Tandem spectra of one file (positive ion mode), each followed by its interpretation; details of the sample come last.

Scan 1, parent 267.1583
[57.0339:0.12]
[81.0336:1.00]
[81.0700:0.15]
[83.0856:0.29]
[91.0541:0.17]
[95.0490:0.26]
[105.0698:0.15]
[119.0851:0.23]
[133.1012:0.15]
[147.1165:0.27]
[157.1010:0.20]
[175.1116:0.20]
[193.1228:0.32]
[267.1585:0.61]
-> Ion C15H23O4+, likely [M+H]+ of C15H22O4; structure open. Confidence 0.75. tR 5.7 min.
Structure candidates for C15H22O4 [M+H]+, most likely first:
O=C(CCCCCCCc1ccco1)OCC1CO1 (in silico) (0.14)
other (0.86)
Peak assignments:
m/z 267.1585 C15H23O4+ (precursor)
m/z 193.1228 C12H17O2+ loss of C3H6O2
m/z 175.1116 C12H15O+ loss of C3H8O3
m/z 157.1010 C12H13+
m/z 147.1165 C11H15+
m/z 133.1012 C10H13+
m/z 119.0851 C9H11+
m/z 105.0698 C8H9+
m/z 95.0490 C6H7O+
m/z 91.0541 C7H7+
m/z 83.0856 C6H11+
m/z 81.0700 C6H9+
m/z 81.0336 C5H5O+
m/z 57.0339 C3H5O+

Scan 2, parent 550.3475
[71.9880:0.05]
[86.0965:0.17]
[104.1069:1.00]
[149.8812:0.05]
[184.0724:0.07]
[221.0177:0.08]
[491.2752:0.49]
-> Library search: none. Formula: undetermined. Neutral losses: C3H9N to 491.2752. By mass alone: 104.1069 C5H14NO+, 86.0965 C5H12N+. tR 5.8 min.

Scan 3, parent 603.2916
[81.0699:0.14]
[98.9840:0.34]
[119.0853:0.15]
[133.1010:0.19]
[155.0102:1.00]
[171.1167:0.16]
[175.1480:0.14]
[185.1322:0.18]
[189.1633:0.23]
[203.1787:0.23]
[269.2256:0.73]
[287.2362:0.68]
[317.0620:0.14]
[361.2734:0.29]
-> Ion formula probably C29H48O11P+. Confidence 0.69. tR 5.9 min.
Peak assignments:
m/z 361.2734 C23H37O3+
m/z 317.0620 C9H18O10P+
m/z 287.2362 C20H31O+
m/z 269.2256 C20H29+
m/z 203.1787 C15H23+
m/z 189.1633 C14H21+
m/z 185.1322 C14H17+
m/z 175.1480 C13H19+
m/z 171.1167 C13H15+
m/z 155.0102 C3H8O5P+
m/z 133.1010 C10H13+
m/z 119.0853 C9H11+
m/z 98.9840 H4O4P+
m/z 81.0699 C6H9+

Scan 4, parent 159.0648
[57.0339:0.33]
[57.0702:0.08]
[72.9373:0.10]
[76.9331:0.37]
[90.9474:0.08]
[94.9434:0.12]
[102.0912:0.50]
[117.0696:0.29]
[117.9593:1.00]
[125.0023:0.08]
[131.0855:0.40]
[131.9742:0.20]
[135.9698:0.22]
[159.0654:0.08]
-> Ion formula probably C7H11O4+. A better scan would help confirm this. Much of the strong signal is not assigned to this ion. tR 5.4 min.

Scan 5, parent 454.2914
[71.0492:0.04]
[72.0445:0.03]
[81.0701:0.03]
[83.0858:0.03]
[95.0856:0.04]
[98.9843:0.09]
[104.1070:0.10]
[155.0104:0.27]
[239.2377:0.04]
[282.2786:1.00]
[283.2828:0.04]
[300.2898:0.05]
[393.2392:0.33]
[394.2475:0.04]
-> Likely the lipid LPE 16:0 (C21H44NO7P, [M+H]+). Confidence 0.82. tR 5.7 min.
Peak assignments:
m/z 393.2392 C19H38O6P+ loss of C2H7NO
m/z 300.2898 C18H38NO2+
m/z 282.2786 C18H36NO+
m/z 155.0104 C3H8O5P+
m/z 104.1070 C5H14NO+
m/z 98.9843 H4O4P+
m/z 95.0856 C7H11+
m/z 71.0492 C4H7O+

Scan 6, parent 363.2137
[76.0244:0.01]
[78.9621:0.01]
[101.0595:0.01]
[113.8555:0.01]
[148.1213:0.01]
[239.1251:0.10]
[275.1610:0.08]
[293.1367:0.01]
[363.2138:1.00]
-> Ion C19H32NaO5+, likely [M+Na]+ of C19H32O5; structure open. Confidence 0.71. tR 5.4 min.
Structure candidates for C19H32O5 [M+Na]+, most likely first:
CCCC(=O)OCC1(CO)CC(=CCC(C(C)C)C(C)C)C(=O)O1 (0.24)
other (0.76)
Peak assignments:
m/z 363.2138 C19H32NaO5+ (precursor)
m/z 293.1367 C14H22NaO5+ loss of C5H10
m/z 275.1610 C15H24NaO3+ loss of C4H8O2
m/z 239.1251 C11H20NaO4+
m/z 101.0595 C5H9O2+

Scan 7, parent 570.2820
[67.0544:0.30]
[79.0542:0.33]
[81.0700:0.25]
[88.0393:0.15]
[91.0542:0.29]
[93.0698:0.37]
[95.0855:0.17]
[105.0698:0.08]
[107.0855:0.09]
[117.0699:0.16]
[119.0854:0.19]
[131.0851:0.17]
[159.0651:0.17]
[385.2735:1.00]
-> Likely the lipid LPS 22:6 (C28H44NO9P, [M+H]+). Confidence 0.86. tR 5.9 min.
Peak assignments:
m/z 385.2735 C25H37O3+
m/z 159.0651 C7H11O4+
m/z 131.0851 C10H11+
m/z 119.0854 C9H11+
m/z 117.0699 C9H9+
m/z 107.0855 C8H11+
m/z 105.0698 C8H9+
m/z 95.0855 C7H11+
m/z 93.0698 C7H9+
m/z 91.0542 C7H7+
m/z 88.0393 C3H6NO2+
m/z 81.0700 C6H9+
m/z 79.0542 C6H7+
m/z 67.0544 C5H7+

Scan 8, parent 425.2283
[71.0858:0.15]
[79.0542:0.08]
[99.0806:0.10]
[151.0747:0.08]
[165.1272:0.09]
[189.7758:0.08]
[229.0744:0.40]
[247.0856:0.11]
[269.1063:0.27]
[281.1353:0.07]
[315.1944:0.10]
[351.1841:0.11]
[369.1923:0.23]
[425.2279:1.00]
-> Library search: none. Formula: undetermined. By mass alone: 165.1272 C11H17O+, 99.0806 C6H11O+, 79.0542 C6H7+, 71.0858 C5H11+. tR 5.2 min.

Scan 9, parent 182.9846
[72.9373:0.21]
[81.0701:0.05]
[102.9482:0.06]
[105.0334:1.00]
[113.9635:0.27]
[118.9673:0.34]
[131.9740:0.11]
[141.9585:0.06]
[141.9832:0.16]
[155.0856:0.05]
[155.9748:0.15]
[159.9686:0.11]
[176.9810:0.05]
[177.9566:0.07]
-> Reads as inorganic or metal-containing ion. Confidence 0.80. tR 5.4 min.

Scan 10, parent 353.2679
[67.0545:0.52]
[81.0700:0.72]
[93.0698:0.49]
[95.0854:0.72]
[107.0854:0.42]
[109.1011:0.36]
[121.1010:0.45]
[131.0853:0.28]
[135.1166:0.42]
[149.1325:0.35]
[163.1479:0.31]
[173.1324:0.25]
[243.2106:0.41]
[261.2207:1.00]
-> A weak lead: MG 18:3, C21H36O4, [M+H]+. Confidence 0.57. tR 5.6 min.
Peak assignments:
m/z 261.2207 C18H29O+ loss of C3H8O3
m/z 243.2106 C18H27+
m/z 173.1324 C13H17+
m/z 163.1479 C12H19+
m/z 149.1325 C11H17+
m/z 135.1166 C10H15+
m/z 131.0853 C10H11+
m/z 121.1010 C9H13+
m/z 109.1011 C8H13+
m/z 107.0854 C8H11+
m/z 95.0854 C7H11+
m/z 93.0698 C7H9+
m/z 81.0700 C6H9+
m/z 67.0545 C5H7+

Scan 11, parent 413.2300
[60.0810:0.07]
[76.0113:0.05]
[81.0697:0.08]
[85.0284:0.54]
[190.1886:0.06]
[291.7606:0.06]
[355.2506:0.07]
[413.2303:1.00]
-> Ion formula probably C23H34NaO5+. Another ion of the same compound would help confirm this. Confidence 0.75. tR 5.3 min.
Peak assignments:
m/z 413.2303 C23H34NaO5+ (precursor)
m/z 85.0284 C4H5O2+
m/z 81.0697 C6H9+

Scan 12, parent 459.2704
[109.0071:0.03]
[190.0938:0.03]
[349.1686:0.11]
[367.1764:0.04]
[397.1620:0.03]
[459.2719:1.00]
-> Ion formula probably C25H40NaO6+. tR 5.7 min.

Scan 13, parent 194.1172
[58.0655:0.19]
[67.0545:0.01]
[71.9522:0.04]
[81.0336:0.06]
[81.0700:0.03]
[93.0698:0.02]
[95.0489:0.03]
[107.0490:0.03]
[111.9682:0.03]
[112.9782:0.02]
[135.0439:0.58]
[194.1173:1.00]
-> [M]+ of C11H16NO2; best candidate, uncertain: (4-carboxyphenyl)methyl-trimethylazanium, C[N+](C)(C)Cc1ccc(C(=O)O)cc1. Confidence 0.56. tR 5.7 min.
Structure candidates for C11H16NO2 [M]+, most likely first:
(4-carboxyphenyl)methyl-trimethylazanium, C[N+](C)(C)Cc1ccc(C(=O)O)cc1 (0.56)
(3-carboxyphenyl)methyl-trimethylazanium, C[N+](C)(C)Cc1cccc(C(=O)O)c1 (0.06)
other (0.38)
Peak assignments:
m/z 194.1173 C11H16NO2+ (precursor)
m/z 135.0439 C8H7O2+ loss of C3H9N
m/z 107.0490 C7H7O+ loss of C4H9NO
m/z 95.0489 C6H7O+ loss of C5H9NO
m/z 81.0700 C6H9+
m/z 81.0336 C5H5O+
m/z 58.0655 C3H8N+

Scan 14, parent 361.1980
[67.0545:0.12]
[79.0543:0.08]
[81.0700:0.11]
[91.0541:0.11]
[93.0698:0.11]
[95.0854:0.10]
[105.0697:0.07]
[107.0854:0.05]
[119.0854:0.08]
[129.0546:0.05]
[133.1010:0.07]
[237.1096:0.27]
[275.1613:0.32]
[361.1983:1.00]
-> Ion formula probably C19H30NaO5+. A better scan would help confirm this. Confidence 0.79. tR 5.8 min.
Peak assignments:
m/z 361.1983 C19H30NaO5+ (precursor)
m/z 275.1613 C15H24NaO3+ loss of C4H6O2
m/z 237.1096 C11H18NaO4+
m/z 133.1010 C10H13+
m/z 129.0546 C6H9O3+
m/z 119.0854 C9H11+
m/z 107.0854 C8H11+
m/z 105.0697 C8H9+
m/z 95.0854 C7H11+
m/z 93.0698 C7H9+
m/z 91.0541 C7H7+
m/z 81.0700 C6H9+
m/z 79.0543 C6H7+
m/z 67.0545 C5H7+

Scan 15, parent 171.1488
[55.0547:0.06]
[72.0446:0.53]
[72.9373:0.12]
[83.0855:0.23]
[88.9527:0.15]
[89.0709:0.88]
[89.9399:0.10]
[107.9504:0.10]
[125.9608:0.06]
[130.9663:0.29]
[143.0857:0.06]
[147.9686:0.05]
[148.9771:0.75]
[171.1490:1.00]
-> [M+H]+ of C9H18N2O; best candidate, uncertain: 3-Cyclohexyl-1,1-dimethylurea, CN(C)C(=O)NC1CCCCC1. Confidence 0.59. tR 5.5 min.
Structure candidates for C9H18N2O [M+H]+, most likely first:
3-Cyclohexyl-1,1-dimethylurea, CN(C)C(=O)NC1CCCCC1 (0.59)
other (0.41)
Peak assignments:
m/z 171.1490 C9H19N2O+ (precursor)
m/z 89.0709 C3H9N2O+ loss of C6H10
m/z 83.0855 C6H11+ loss of C3H8N2O
m/z 72.0446 C3H6NO+ loss of C6H13N
m/z 55.0547 C4H7+

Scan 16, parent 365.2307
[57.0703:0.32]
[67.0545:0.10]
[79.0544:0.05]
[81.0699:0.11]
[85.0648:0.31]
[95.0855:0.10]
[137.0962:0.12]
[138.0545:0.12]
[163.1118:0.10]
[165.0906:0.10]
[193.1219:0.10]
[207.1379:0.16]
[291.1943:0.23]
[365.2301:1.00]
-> Ion formula probably C21H33O5+. A better scan would help confirm this. Confidence 0.65. tR 5.2 min.
Peak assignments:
m/z 365.2301 C21H33O5+ (precursor)
m/z 291.1943 C18H27O3+ loss of C3H6O2
m/z 207.1379 C13H19O2+
m/z 193.1219 C12H17O2+
m/z 165.0906 C10H13O2+
m/z 163.1118 C11H15O+
m/z 137.0962 C9H13O+
m/z 95.0855 C7H11+
m/z 85.0648 C5H9O+
m/z 81.0699 C6H9+
m/z 79.0544 C6H7+
m/z 67.0545 C5H7+
m/z 57.0703 C4H9+

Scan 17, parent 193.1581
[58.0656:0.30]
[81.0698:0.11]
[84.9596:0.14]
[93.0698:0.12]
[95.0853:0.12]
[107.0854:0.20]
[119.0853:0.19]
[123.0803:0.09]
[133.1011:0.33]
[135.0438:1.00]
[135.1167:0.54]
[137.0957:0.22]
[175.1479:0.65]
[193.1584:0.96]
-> Ion C13H21O+, likely [M+H]+ of C13H20O; structure open. Confidence 0.71. tR 5.2 min.
Structure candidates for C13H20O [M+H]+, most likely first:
Ionone, CC(=O)C=CC1C(C)=CCCC1(C)C (0.12)
other (0.88)
Peak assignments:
m/z 193.1584 C13H21O+ (precursor)
m/z 175.1479 C13H19+ loss of H2O
m/z 137.0957 C9H13O+ loss of C4H8
m/z 135.1167 C10H15+ loss of C3H6O
m/z 133.1011 C10H13+ loss of C3H8O
m/z 123.0803 C8H11O+ loss of C5H10
m/z 119.0853 C9H11+ loss of C4H10O
m/z 107.0854 C8H11+ loss of C5H10O
m/z 95.0853 C7H11+ loss of C6H10O
m/z 93.0698 C7H9+
m/z 81.0698 C6H9+

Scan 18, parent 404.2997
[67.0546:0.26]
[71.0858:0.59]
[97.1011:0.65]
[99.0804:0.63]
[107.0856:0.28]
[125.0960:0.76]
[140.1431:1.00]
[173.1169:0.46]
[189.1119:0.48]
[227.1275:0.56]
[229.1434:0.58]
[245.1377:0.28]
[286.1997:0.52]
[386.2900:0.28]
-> Ion formula probably C21H42NO6+. Confidence 0.75. tR 5.2 min.
Peak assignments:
m/z 386.2900 C21H40NO5+ loss of H2O
m/z 245.1377 C12H21O5+
m/z 229.1434 C12H21O4+
m/z 189.1119 C9H17O4+
m/z 173.1169 C9H17O3+
m/z 140.1431 C9H18N+
m/z 125.0960 C8H13O+
m/z 107.0856 C8H11+
m/z 99.0804 C6H11O+
m/z 97.1011 C7H13+
m/z 71.0858 C5H11+
m/z 67.0546 C5H7+

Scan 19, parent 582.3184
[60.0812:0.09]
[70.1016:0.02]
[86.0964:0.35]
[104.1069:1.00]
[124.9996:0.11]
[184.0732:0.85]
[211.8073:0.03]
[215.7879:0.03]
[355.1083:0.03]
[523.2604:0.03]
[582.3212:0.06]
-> Ion formula probably C30H49NO8P+. Class: Glycerophospholipids. Confidence 0.76. tR 5.7 min.
Peak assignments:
m/z 582.3212 C30H49NO8P+ (precursor)
m/z 184.0732 C5H15NO4P+
m/z 124.9996 C2H6O4P+
m/z 104.1069 C5H14NO+
m/z 86.0964 C5H12N+
m/z 60.0812 C3H10N+

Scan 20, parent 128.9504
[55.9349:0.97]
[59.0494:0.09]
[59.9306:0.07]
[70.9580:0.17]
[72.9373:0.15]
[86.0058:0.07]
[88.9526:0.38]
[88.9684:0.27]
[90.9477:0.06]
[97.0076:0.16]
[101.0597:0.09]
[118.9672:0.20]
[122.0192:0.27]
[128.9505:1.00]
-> Reads as inorganic or metal-containing ion. Confidence 0.80. tR 5.4 min.

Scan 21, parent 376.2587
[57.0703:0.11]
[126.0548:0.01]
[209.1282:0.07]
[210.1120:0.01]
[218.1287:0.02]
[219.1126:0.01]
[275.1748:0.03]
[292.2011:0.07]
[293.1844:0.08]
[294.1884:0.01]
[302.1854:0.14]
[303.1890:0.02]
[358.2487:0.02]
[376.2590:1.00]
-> Likely CC(C)(C)C(=O)Nc1cc(NC(=O)C(C)(C)C)cc(NC(=O)C(C)(C)C)c1 (C21H33N3O3, [M+H]+). Confidence 0.76. tR 5.3 min.
Structure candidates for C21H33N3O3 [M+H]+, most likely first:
CC(C)(C)C(=O)Nc1cc(NC(=O)C(C)(C)C)cc(NC(=O)C(C)(C)C)c1 (0.76)
other (0.24)
Peak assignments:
m/z 376.2590 C21H34N3O3+ (precursor)
m/z 358.2487 C21H32N3O2+ loss of H2O
m/z 302.1854 C17H24N3O2+ loss of C4H10O
m/z 293.1844 C16H25N2O3+ loss of C5H9N
m/z 292.2011 C16H26N3O2+ (*Nc1cc(NC(=O)C(C)(C)C)cc(NC(=O)C(C)(C)C)c1)
m/z 275.1748 C16H23N2O2+ (*c1cc(NC(=O)C(C)(C)C)cc(NC(=O)C(C)(C)C)c1)
m/z 219.1126 C12H15N2O2+
m/z 218.1287 C12H16N3O+
m/z 210.1120 C11H16NO3+
m/z 209.1282 C11H17N2O2+
m/z 126.0548 C6H8NO2+
m/z 57.0703 C4H9+ (*C(C)(C)C)

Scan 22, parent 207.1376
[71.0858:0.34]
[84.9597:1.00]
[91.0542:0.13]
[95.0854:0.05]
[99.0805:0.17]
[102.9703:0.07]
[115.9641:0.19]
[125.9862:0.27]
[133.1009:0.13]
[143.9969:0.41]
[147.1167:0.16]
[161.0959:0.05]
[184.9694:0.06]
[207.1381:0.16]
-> Ion formula probably C13H19O2+. A better scan would help confirm this. Much of the strong signal is not assigned to this ion. tR 5.5 min.

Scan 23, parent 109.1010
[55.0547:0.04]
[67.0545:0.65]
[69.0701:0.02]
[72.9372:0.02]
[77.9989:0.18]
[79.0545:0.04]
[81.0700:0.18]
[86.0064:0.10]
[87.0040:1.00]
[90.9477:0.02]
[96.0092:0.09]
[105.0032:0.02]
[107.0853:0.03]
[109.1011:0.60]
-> Ion formula C8H13+; adduct and structure open. A better scan would help confirm this. tR 5.7 min.

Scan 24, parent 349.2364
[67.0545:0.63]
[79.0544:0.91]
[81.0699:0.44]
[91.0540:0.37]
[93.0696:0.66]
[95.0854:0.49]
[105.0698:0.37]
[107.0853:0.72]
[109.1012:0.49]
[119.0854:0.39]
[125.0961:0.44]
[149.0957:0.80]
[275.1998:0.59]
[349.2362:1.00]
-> A weak lead: MG 18:4;O, C21H34O5, [M+H-H2O]+. Confidence 0.56. tR 5.8 min.
Peak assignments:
m/z 349.2362 C21H33O4+ (precursor)
m/z 275.1998 C18H27O2+ loss of C3H6O2
m/z 149.0957 C10H13O+
m/z 125.0961 C8H13O+
m/z 119.0854 C9H11+
m/z 109.1012 C8H13+
m/z 107.0853 C8H11+
m/z 105.0698 C8H9+
m/z 95.0854 C7H11+
m/z 93.0696 C7H9+
m/z 91.0540 C7H7+
m/z 81.0699 C6H9+
m/z 79.0544 C6H7+
m/z 67.0545 C5H7+

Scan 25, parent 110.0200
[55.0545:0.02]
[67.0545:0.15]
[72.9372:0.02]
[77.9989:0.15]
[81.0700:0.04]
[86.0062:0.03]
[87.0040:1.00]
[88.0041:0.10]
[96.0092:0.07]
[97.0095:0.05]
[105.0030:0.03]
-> Likely magnesium adduct ion: MgC2H4N3O+. A better scan would help confirm this. Confidence 0.89. tR 5.5 min.

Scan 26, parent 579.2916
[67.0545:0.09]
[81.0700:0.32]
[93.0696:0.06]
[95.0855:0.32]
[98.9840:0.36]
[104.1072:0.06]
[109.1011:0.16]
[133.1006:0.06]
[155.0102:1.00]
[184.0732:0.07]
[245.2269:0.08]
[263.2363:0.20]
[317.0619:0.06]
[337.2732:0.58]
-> Ion formula probably C27H48O11P+. Class: Glycerophospholipids. Confidence 0.81. tR 5.9 min.
Peak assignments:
m/z 337.2732 C21H37O3+
m/z 317.0619 C9H18O10P+
m/z 263.2363 C18H31O+
m/z 245.2269 C18H29+
m/z 155.0102 C3H8O5P+
m/z 133.1006 C10H13+
m/z 109.1011 C8H13+
m/z 98.9840 H4O4P+
m/z 95.0855 C7H11+
m/z 93.0696 C7H9+
m/z 81.0700 C6H9+
m/z 67.0545 C5H7+

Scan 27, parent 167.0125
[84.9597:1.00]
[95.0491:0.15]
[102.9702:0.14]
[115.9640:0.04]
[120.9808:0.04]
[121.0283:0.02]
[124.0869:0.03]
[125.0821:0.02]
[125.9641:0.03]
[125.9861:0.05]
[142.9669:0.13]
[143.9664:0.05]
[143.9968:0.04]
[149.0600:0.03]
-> Reads as inorganic or metal-containing ion. Confidence 0.80. tR 5.6 min.

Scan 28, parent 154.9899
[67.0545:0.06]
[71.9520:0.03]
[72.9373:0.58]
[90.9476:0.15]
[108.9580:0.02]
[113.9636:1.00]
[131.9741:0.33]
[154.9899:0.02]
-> Reads as inorganic or metal-containing ion. Confidence 0.80. tR 5.4 min.

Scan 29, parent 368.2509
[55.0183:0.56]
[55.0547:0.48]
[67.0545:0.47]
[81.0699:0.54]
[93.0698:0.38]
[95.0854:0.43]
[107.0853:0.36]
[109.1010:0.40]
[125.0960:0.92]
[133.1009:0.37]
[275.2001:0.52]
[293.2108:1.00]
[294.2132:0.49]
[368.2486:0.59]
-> Ion formula probably C21H35O5+. The selected precursor is its M+1 isotope peak. Confidence 0.83. tR 5.7 min.

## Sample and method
Sample origin: Mus musculus
Mass spectrometer: Q Exactive
Preparation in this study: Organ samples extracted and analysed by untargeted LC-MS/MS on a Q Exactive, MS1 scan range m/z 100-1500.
Sample metadata: sex: female
Dataset: ABX 3D Mouse Plates 22-28
Repository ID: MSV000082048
